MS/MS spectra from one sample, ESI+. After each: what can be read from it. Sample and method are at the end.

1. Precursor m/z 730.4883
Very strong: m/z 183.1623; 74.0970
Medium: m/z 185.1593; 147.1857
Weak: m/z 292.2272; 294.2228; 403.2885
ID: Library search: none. Candidate ion formulas, none certain: C42H68NO9+ 0.68. Top candidate: [M+H]+ of C42H67NO9. Under C42H68NO9+: fragments: 292.2272 C18H30NO2+, 74.0970 C4H12N+. RT 11.1 min.

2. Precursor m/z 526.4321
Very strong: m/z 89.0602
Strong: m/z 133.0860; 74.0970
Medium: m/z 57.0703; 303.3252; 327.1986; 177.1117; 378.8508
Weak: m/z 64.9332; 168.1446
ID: Best ion formula, uncertain: C27H60NO8+. Likely class: Organooxygen compounds. RT 11.1 min.

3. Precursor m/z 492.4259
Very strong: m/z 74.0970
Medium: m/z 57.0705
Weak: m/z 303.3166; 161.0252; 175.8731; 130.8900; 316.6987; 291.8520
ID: Best ion formula, uncertain: C27H58NO6+. Another ion of the same compound would help confirm this. RT 11.1 min.

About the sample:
Source given for the study: environmental samples
MS platform: Q Exactive
Material: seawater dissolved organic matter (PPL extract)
Method: LC-MS/MS positive mode, Q Exactive
Setting: shipboard incubation experiment
Dataset: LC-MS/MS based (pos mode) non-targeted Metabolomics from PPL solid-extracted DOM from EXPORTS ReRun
